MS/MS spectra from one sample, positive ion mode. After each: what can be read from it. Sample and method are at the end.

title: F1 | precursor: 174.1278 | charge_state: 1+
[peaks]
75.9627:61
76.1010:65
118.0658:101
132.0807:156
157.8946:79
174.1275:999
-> Likely formula C12H15N ([M+H]+, ion C12H16N+). Elutes at 10.6 min.
Peak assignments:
- m/z 174.1275 C12H16N+ (precursor)
- m/z 132.0807 C9H10N+
- m/z 118.0658 C8H8N+
Structure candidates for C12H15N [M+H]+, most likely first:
- 1-Butyl-1H-indole, CCCCn1ccc2ccccc21 (14%)
- other (86%)

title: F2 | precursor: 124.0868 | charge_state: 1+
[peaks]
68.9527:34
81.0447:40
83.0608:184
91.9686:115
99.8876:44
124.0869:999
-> Ion formula probably C6H10N3+. Elutes at 12.6 min.
Peak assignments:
- m/z 124.0869 C6H10N3+ (precursor)
- m/z 83.0608 C4H7N2+
- m/z 81.0447 C4H5N2+

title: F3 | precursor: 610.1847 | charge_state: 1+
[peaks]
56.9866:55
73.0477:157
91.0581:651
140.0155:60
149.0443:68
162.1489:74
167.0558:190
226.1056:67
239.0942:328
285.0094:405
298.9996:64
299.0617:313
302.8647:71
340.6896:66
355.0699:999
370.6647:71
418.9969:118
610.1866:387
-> Reads as siloxane background ion. Elutes at 13.5 min.

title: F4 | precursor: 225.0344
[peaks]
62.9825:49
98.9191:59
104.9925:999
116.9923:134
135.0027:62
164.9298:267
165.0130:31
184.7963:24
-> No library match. Candidate ion formulas, none certain: C7H14O4PS+ (score 0.11, explains 55%). Elutes at 0.6 min.

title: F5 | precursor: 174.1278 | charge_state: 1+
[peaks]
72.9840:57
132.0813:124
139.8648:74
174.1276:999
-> Likely formula C12H15N ([M+H]+, ion C12H16N+). Elutes at 7.1 min.

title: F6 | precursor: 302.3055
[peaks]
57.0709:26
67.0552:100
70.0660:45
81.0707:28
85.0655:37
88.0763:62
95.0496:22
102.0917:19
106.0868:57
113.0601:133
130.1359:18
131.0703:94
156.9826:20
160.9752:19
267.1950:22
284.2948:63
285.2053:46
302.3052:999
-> Composition C18H40NO2+; not identified further. Elutes at 9.7 min.
Peak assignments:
- m/z 302.3052 C18H40NO2+ (precursor)
- m/z 284.2948 C18H38NO+
- m/z 85.0655 C5H9O+
- m/z 81.0707 C6H9+
- m/z 67.0552 C5H7+
- m/z 57.0709 C4H9+

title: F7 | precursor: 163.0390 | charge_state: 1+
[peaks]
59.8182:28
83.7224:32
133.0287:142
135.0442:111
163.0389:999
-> Composition C9H7O3+; not identified further. Elutes at 11.1 min.
Peak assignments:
- m/z 163.0389 C9H7O3+ (precursor)
- m/z 135.0442 C8H7O2+
- m/z 133.0287 C8H5O2+

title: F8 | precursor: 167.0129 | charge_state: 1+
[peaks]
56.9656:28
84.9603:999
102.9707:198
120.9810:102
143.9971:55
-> Reads as inorganic or metal-containing ion. Elutes at 6.3 min.

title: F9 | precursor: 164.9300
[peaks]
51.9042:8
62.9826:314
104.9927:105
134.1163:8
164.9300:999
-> Reads as inorganic or metal-containing ion. Elutes at 0.6 min.

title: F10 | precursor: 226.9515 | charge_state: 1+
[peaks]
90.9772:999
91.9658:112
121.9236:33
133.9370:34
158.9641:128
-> Reads as inorganic or metal-containing ion. Elutes at 13.1 min.

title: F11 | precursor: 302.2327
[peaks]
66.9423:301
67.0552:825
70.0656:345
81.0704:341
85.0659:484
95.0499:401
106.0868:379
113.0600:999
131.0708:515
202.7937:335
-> Composition C16H32NO4+; not identified further. A better scan would help confirm this. Elutes at 9.8 min.
Peak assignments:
- m/z 131.0708 C6H11O3+
- m/z 113.0600 C6H9O2+
- m/z 95.0499 C6H7O+
- m/z 85.0659 C5H9O+
- m/z 81.0704 C6H9+
- m/z 67.0552 C5H7+

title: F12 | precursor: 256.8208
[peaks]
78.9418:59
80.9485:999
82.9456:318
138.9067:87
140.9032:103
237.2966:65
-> Reads as inorganic or metal-containing ion. Elutes at 0.6 min.

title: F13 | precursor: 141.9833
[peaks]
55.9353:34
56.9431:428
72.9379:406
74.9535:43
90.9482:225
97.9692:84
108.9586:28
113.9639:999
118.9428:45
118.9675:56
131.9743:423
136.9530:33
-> Reads as inorganic or metal-containing ion. Elutes at 14.7 min.

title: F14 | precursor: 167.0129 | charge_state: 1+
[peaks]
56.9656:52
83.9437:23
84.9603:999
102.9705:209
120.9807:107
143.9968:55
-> Reads as inorganic or metal-containing ion. Elutes at 5.7 min.

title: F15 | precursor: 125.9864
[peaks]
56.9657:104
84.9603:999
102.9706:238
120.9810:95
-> Reads as calcium adduct ion (CaC3H4NO2+). Elutes at 14.8 min.

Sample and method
Species: Pueraria montana var. lobata
Acquired on: orbitrap Q-Exactive focus
Study design: An aqueous decoction extract of Pueraria lobata root, rich in isoflavones, was applied to ex vivo porcine jejunum in Ussing chambers to study absorption and intestinal biotransformation. The initial stock solution was compared with the donor compartment after 100 min of membrane exposure by LC-MS.
Sample metadata: time: 0 min; treatment: no jejunum exposure; material: extract stock solution in buffer
Data set: 2107 absorption Pueraria montana lobata
